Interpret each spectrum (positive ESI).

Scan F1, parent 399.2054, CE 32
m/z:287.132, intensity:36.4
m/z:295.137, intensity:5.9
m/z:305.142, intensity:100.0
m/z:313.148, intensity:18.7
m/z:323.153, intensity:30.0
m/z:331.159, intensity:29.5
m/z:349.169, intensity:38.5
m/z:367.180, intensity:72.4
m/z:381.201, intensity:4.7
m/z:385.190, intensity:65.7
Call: Losses from the precursor: CH4O to 367.180. Candidate ion formulas, none certain: C17H37O6P2+ 0.48. The spectrum may be mixed. Elutes at 678 s.

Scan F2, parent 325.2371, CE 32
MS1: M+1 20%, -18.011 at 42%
m/z:55.018, intensity:23.3, assignment:C3H3O+
m/z:55.055, intensity:13.5, assignment:C4H7+
m/z:69.070, intensity:5.6, assignment:C5H9+
m/z:81.070, intensity:5.6, assignment:C6H9+
m/z:97.101, intensity:11.6, assignment:C7H13+
m/z:107.086, intensity:5.7, assignment:C8H11+
m/z:125.096, intensity:100.0, assignment:C8H13O+
m/z:133.101, intensity:6.3, assignment:C10H13+
m/z:151.112, intensity:14.7, assignment:C10H15O+
m/z:257.190, intensity:5.1, assignment:C18H25O+ loss of CH8O3
m/z:275.201, intensity:15.1, assignment:C18H27O2+ loss of CH6O2
m/z:293.211, intensity:11.5, assignment:C18H29O3+ loss of CH4O
m/z:307.227, intensity:10.9, assignment:C19H31O3+ loss of H2O
m/z:325.239, intensity:29.2, assignment:C19H33O4+ precursor
Call: Tentatively the lipid FA 18:3;O2 methyl ester (C19H32O4, [M+H]+). Estimated probability 0.56. Elutes at 678 s.

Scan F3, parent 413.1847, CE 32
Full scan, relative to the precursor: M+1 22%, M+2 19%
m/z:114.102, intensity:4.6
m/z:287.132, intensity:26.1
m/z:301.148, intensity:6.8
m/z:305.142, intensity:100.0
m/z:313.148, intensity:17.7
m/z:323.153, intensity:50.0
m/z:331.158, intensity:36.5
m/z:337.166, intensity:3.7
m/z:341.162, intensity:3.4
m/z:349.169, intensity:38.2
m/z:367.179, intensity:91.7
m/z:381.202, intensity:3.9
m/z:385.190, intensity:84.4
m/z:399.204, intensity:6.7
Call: Losses from the precursor: CO to 385.190, CH2O2 to 367.179, CH2O2 + H2O to 349.169. Candidate ion formulas, none certain: C18H29N4O5S+ 0.21. Elutes at 678 s.

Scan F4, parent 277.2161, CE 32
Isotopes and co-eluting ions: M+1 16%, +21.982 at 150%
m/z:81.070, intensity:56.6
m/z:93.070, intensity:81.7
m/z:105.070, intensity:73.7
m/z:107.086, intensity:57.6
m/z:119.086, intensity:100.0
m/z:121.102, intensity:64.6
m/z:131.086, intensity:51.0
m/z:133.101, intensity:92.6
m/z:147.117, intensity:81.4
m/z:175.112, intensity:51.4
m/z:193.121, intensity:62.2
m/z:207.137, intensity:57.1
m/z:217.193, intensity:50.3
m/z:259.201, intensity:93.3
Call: Fragments with one fitting formula: 147.117 C11H15+, 133.101 C10H13+, 131.086 C10H11+, 121.102 C9H13+, 119.086 C9H11+, 107.086 C8H11+, 105.070 C8H9+, 93.070 C7H9+, 81.070 C6H9+. Elutes at 678 s.

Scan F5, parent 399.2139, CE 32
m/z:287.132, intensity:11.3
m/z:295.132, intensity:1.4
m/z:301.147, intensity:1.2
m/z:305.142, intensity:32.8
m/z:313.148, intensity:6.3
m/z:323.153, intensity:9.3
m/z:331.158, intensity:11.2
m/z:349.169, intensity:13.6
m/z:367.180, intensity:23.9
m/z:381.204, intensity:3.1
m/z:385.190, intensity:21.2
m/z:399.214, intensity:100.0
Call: Ion formula probably C22H32NaO5+. This scan alone may not settle the call. Some main peaks are unassigned, so the spectrum may be mixed. The spectrum may be mixed. Elutes at 679 s.

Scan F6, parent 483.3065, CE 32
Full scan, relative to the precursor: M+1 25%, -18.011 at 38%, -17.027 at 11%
m/z:67.054, intensity:10.3, assignment:C5H7+
m/z:81.070, intensity:13.0, assignment:C6H9+
m/z:95.086, intensity:11.4, assignment:C7H11+
m/z:173.092, intensity:9.1, assignment:C7H13N2O3+
m/z:265.218, intensity:9.4
m/z:301.218, intensity:14.2
m/z:305.143, intensity:11.7
m/z:318.242, intensity:10.2, assignment:C20H32NO2+
m/z:336.253, intensity:15.6, assignment:C20H34NO3+
m/z:367.178, intensity:12.3
m/z:384.251, intensity:9.1
m/z:385.190, intensity:13.8
m/z:402.267, intensity:10.0
m/z:465.296, intensity:100.0, assignment:C25H41N2O6+ loss of H2O
Call: Ion formula probably C25H43N2O7+. Estimated probability 0.58. Elutes at 679 s.

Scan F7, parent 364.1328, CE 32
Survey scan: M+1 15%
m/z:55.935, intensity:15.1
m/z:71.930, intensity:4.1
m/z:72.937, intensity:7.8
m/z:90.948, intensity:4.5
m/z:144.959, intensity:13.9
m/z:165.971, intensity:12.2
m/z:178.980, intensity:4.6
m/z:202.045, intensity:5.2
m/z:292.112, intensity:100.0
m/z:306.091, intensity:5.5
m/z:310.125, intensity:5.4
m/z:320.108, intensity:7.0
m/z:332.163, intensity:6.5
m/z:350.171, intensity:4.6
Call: Probably not a sample metabolite as such: iron adduct ion, FeC15H31NO3Cl+. Estimated probability 0.55. Elutes at 679 s.

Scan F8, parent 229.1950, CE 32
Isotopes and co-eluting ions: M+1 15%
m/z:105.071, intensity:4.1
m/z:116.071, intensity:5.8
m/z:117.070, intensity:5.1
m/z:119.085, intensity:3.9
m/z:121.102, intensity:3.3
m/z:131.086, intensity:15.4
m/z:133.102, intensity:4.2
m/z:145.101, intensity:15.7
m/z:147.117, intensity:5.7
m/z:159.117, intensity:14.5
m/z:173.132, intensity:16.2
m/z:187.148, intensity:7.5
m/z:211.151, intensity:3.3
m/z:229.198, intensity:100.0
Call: Losses from the precursor: C3H6 to 187.148, C4H8 to 173.132. Fragments with one fitting formula: 173.132 C13H17+, 159.117 C12H15+, 147.117 C11H15+, 145.101 C11H13+, 133.102 C10H13+, 131.086 C10H11+, 121.102 C9H13+, 119.085 C9H11+, 117.070 C9H9+. Elutes at 679 s.

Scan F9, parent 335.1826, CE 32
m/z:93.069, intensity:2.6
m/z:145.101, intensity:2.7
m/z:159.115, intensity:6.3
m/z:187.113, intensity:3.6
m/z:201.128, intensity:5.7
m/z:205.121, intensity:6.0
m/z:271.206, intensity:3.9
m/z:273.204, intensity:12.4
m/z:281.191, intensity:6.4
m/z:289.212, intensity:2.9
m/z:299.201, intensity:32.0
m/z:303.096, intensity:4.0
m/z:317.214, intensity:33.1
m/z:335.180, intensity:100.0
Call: Not annotated. The spectrum may be mixed. Elutes at 679 s.

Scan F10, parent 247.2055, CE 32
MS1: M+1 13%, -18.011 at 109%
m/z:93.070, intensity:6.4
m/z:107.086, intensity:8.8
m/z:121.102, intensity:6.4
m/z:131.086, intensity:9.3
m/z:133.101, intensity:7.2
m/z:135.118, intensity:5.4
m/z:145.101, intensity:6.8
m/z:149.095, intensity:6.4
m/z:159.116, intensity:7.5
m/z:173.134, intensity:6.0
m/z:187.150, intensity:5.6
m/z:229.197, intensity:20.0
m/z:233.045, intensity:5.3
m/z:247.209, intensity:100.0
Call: Fragments with one fitting formula: 159.116 C12H15+, 145.101 C11H13+, 133.101 C10H13+, 131.086 C10H11+, 121.102 C9H13+, 107.086 C8H11+, 93.070 C7H9+. Elutes at 680 s.

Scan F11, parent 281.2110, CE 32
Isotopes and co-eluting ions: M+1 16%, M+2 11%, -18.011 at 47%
m/z:81.070, intensity:21.4, assignment:C6H9+
m/z:91.055, intensity:25.2, assignment:C7H7+
m/z:93.069, intensity:21.4, assignment:C7H9+
m/z:105.070, intensity:22.2, assignment:C8H9+
m/z:119.086, intensity:58.3, assignment:C9H11+
m/z:133.101, intensity:58.5, assignment:C10H13+
m/z:147.080, intensity:23.3, assignment:C10H11O+
m/z:147.117, intensity:31.9, assignment:C11H15+
m/z:165.091, intensity:37.9, assignment:C10H13O2+
m/z:171.080, intensity:27.7
m/z:203.180, intensity:98.4, assignment:C15H23+ loss of C2H6O3
m/z:221.191, intensity:27.2, assignment:C15H25O+ loss of C2H4O2
m/z:231.175, intensity:85.3, assignment:C16H23O+ loss of CH6O2
m/z:249.187, intensity:100.0
Call: Composition C17H29O3+; not identified further. Estimated probability 1.00. Elutes at 680 s.

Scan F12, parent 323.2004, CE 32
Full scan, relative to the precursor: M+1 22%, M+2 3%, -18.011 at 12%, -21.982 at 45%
m/z:79.055, intensity:6.8, assignment:C6H7+
m/z:81.070, intensity:7.4, assignment:C6H9+
m/z:91.054, intensity:8.9, assignment:C7H7+
m/z:93.070, intensity:7.7, assignment:C7H9+
m/z:105.070, intensity:8.6, assignment:C8H9+
m/z:117.070, intensity:9.9, assignment:C9H9+
m/z:131.085, intensity:8.6, assignment:C10H11+
m/z:133.065, intensity:8.6, assignment:C9H9O+
m/z:135.081, intensity:8.6, assignment:C9H11O+
m/z:143.085, intensity:7.8, assignment:C11H11+
m/z:208.884, intensity:8.6
m/z:213.127, intensity:15.9, assignment:C15H17O+
m/z:305.192, intensity:17.7
m/z:323.201, intensity:100.0, assignment:C22H27O2+ precursor
Call: Composition C22H27O2+; not identified further. Estimated probability 0.99. Elutes at 681 s.

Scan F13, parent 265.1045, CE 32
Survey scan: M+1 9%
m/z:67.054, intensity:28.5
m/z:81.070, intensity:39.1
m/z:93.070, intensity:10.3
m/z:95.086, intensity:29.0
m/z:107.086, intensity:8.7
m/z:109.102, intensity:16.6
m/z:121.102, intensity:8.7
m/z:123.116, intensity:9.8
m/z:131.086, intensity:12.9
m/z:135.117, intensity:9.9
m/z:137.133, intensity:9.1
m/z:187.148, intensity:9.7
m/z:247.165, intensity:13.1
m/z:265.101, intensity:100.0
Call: Fragments with one fitting formula: 137.133 C10H17+, 135.117 C10H15+, 123.116 C9H15+, 121.102 C9H13+, 109.102 C8H13+, 107.086 C8H11+, 95.086 C7H11+, 93.070 C7H9+, 81.070 C6H9+, 67.054 C5H7+. Candidate ion formulas, none certain: C18H17S+ 0.27. Elutes at 681 s.

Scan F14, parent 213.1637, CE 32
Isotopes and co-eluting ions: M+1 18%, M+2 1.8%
m/z:117.070, intensity:1.8
m/z:128.062, intensity:2.5
m/z:129.070, intensity:33.7, assignment:C10H9+ loss of C6H12
m/z:131.086, intensity:4.6, assignment:C10H11+ loss of C6H10
m/z:142.078, intensity:1.5
m/z:143.086, intensity:21.2, assignment:C11H11+ loss of C5H10
m/z:145.101, intensity:1.7
m/z:157.101, intensity:45.5, assignment:C12H13+ loss of C4H8
m/z:171.117, intensity:20.8, assignment:C13H15+ loss of C3H6
m/z:185.132, intensity:1.9, assignment:C14H17+ loss of C2H4
m/z:213.164, intensity:100.0, assignment:C16H21+ precursor
Call: Composition C16H21+; not identified further. This scan alone may not settle the call. Estimated probability 0.98. Elutes at 682 s.

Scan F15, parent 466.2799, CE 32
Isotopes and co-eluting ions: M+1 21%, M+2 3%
m/z:67.054, intensity:62.9, assignment:C5H7+
m/z:81.070, intensity:86.9, assignment:C6H9+
m/z:95.086, intensity:73.5, assignment:C7H11+
m/z:109.101, intensity:29.0, assignment:C8H13+
m/z:140.068, intensity:39.3
m/z:154.050, intensity:39.0, assignment:C7H8NO3+
m/z:182.045, intensity:61.6, assignment:C8H8NO4+
m/z:200.055, intensity:50.1, assignment:C8H10NO5+
m/z:265.217, intensity:100.0, assignment:C17H29O2+
m/z:301.215, intensity:54.4, assignment:C20H29O2+
m/z:384.257, intensity:39.9
m/z:402.267, intensity:46.1
m/z:420.274, intensity:66.8, assignment:C24H38NO5+ loss of CH2O2
m/z:448.280, intensity:33.3
Call: Ion formula probably C25H40NO7+. Estimated probability 0.83. Elutes at 683 s.

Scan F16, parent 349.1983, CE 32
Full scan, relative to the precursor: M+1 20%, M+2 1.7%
m/z:287.167, intensity:0.5
m/z:313.177, intensity:2.3
m/z:331.098, intensity:0.7
m/z:331.188, intensity:16.4, assignment:C18H28NaO4+ loss of H2O
m/z:349.199, intensity:100.0, assignment:C18H30NaO5+ precursor
Call: Ion formula probably C18H30NaO5+. Estimated probability 0.54. Elutes at 683 s.

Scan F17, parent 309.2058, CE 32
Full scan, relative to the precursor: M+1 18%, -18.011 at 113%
m/z:105.070, intensity:19.9, assignment:C8H9+
m/z:117.070, intensity:22.9, assignment:C9H9+
m/z:119.086, intensity:24.8, assignment:C9H11+
m/z:129.070, intensity:35.7, assignment:C10H9+
m/z:131.085, intensity:36.9, assignment:C10H11+
m/z:133.100, intensity:24.5, assignment:C10H13+
m/z:143.086, intensity:32.5, assignment:C11H11+
m/z:157.102, intensity:23.7, assignment:C12H13+
m/z:213.164, intensity:46.9, assignment:C16H21+ loss of C2H8O4
m/z:227.182, intensity:22.4
m/z:231.176, intensity:27.7
m/z:247.168, intensity:22.5, assignment:C16H23O2+ loss of C2H6O2
m/z:273.185, intensity:100.0, assignment:C18H25O2+ loss of 2 H2O
m/z:291.196, intensity:66.7, assignment:C18H27O3+ loss of H2O
Call: Likely 2,3-dinor-15-F2t-IsoP, CCCCCC(O)C=CC1C(O)CC(O)C1CC=CCC(=O)O or a close isomer (C18H30O5, [M+H-H2O]+). Estimated probability 0.82. Elutes at 683 s.
Ranked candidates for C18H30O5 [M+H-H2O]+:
2,3-dinor-15-F2t-IsoP, CCCCCC(O)C=CC1C(O)CC(O)C1CC=CCC(=O)O: 47%
other: 53%

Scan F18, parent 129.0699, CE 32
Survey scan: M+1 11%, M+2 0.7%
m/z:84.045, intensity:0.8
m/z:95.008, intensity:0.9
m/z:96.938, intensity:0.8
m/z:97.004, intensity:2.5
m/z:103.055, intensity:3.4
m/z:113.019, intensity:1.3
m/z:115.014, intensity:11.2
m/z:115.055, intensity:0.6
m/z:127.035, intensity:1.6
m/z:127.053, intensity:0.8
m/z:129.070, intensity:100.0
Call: Composition C10H9+; not identified further. Possibly formed in the source. Elutes at 683 s.

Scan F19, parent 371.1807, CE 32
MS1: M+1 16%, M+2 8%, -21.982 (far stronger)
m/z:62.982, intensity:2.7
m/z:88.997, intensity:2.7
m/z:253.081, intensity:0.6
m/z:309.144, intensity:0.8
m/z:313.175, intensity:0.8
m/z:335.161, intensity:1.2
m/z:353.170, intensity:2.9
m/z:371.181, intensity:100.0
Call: Losses from the precursor: H2O to 353.170, 2 H2O to 335.161. Elutes at 683 s.

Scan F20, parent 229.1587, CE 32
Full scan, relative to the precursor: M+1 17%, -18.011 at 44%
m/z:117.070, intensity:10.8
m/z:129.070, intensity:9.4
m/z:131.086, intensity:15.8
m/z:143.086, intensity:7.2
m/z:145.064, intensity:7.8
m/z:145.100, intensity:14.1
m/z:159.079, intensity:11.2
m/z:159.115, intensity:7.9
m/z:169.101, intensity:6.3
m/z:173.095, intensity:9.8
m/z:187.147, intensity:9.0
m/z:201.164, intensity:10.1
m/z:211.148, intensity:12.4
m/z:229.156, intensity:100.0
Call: Losses from the precursor: H2O to 211.148, CO to 201.164. Fragments with one fitting formula: 169.101 C13H13+, 143.086 C11H11+, 131.086 C10H11+, 129.070 C10H9+, 117.070 C9H9+. Elutes at 684 s.

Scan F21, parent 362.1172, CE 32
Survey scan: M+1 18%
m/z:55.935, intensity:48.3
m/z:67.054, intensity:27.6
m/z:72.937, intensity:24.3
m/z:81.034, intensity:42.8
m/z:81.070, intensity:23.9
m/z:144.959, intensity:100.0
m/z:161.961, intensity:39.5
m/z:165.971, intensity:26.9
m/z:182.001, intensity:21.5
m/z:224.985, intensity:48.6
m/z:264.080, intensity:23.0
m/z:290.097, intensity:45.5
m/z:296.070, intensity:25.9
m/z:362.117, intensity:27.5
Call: Probably not a sample metabolite as such: iron adduct ion, FeC18H26O4+. Estimated probability 0.86. Elutes at 684 s.

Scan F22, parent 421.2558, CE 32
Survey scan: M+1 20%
m/z:389.163, intensity:2.0
m/z:403.247, intensity:3.1, assignment:C22H36NaO5+ loss of H2O
m/z:407.166, intensity:0.5
m/z:421.256, intensity:100.0, assignment:C22H38NaO6+ precursor
Call: Ion formula probably C22H38NaO6+. This scan alone may not settle the call. Estimated probability 0.77. Elutes at 684 s.

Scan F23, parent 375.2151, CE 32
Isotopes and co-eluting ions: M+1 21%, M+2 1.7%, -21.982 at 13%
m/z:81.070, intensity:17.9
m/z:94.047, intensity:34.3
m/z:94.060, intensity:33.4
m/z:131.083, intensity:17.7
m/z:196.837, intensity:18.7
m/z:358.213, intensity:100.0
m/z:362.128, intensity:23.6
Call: Composition C20H32NaO5+; not identified further. This scan alone may not settle the call. Elutes at 685 s.

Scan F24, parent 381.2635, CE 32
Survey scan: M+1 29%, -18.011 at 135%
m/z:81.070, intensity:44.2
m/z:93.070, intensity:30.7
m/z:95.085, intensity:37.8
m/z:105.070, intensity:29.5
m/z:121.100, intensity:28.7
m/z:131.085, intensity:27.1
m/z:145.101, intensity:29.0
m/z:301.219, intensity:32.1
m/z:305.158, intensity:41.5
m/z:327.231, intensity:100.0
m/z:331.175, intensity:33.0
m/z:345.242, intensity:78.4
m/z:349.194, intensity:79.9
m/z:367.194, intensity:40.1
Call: Losses from the precursor: 2 H2O to 345.242, 3 H2O to 327.231. Fragments with one fitting formula: 145.101 C11H13+, 131.085 C10H11+, 105.070 C8H9+, 95.085 C7H11+, 93.070 C7H9+, 81.070 C6H9+. Elutes at 685 s.

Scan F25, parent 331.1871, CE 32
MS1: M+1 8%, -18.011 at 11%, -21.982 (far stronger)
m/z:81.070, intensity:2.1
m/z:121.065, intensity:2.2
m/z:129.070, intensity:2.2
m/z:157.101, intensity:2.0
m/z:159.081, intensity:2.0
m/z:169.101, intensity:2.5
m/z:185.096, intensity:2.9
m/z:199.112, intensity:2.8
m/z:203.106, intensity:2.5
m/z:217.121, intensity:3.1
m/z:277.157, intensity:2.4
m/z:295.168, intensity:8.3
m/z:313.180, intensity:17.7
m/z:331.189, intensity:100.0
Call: Composition C18H28NaO4+; not identified further. Another ion of the same compound would help confirm this. Elutes at 685 s.

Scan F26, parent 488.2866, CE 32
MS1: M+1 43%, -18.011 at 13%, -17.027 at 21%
m/z:152.057, intensity:100.0, assignment:C5H6N5O+
m/z:178.072, intensity:7.8, assignment:C7H8N5O+
m/z:301.216, intensity:5.4, assignment:C20H29O2+
m/z:470.276, intensity:17.5, assignment:C25H36N5O4+ loss of H2O
m/z:488.288, intensity:9.9, assignment:C25H38N5O5+ precursor
Call: Ion C25H38N5O5+, likely [M+H]+ of C25H37N5O5; structure open. Estimated probability 0.78. Elutes at 685 s.
Ranked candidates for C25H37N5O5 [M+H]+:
CCCCCC(O)C=CC1C(O)CC(=O)C1CCCCCCC(=O)Nc1nc2[nH]cnc2c(=O)[nH]1 (in silico): 21%
other: 79%

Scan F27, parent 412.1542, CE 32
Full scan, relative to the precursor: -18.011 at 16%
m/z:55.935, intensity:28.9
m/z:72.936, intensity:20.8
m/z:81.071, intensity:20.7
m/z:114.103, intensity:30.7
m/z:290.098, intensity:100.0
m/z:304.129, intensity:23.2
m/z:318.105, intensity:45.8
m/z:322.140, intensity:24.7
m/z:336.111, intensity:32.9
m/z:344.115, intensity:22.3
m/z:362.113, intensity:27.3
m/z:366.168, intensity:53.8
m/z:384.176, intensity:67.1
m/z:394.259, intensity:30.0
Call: Not annotated. Elutes at 685 s.

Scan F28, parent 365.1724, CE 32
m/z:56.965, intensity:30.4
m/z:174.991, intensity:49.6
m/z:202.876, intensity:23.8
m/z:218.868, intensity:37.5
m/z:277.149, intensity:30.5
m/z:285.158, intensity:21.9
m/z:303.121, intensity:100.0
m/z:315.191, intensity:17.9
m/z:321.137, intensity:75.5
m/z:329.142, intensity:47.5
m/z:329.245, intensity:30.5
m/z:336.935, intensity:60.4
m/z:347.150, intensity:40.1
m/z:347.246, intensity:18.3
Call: Composition C21H26NaO4+; not identified further. Another ion of the same compound would help confirm this. Some main peaks are unassigned, so the spectrum may be mixed. The spectrum may be mixed. Elutes at 685 s.

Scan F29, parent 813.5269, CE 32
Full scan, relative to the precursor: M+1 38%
m/z:81.070, intensity:7.0, assignment:C6H9+
m/z:84.081, intensity:52.5, assignment:C5H10N+
m/z:86.096, intensity:6.6, assignment:C5H12N+
m/z:128.070, intensity:8.7
m/z:130.087, intensity:31.9, assignment:C6H12NO2+
m/z:208.000, intensity:6.9
m/z:363.222, intensity:5.5
m/z:463.317, intensity:9.7, assignment:C26H43N2O5+
m/z:731.470, intensity:5.0
m/z:750.480, intensity:13.4, assignment:C44H66N2O8+•
m/z:753.503, intensity:6.1, assignment:C44H69N2O8+ loss of C2H4O2
m/z:777.503, intensity:12.9, assignment:C46H69N2O8+ loss of 2 H2O
m/z:795.513, intensity:100.0, assignment:C46H71N2O9+ loss of H2O
m/z:813.523, intensity:100.0, assignment:C46H73N2O10+ precursor
Call: Ion formula probably C46H73N2O10+. Estimated probability 0.51. Elutes at 685 s.

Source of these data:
Sample origin: Homo sapiens
Acquired on: Thermo Q Exactive HF-X Orbitrap
Material: seminal plasma
Birth outcome: Live birth
Clinical group: normal semen quality
Sample metadata: seminal quality: NSQ; chromatography: Reversed phase; Acquity UPLC HSS T3 C18 (100 x 2.1mm, 1.8um)
Title: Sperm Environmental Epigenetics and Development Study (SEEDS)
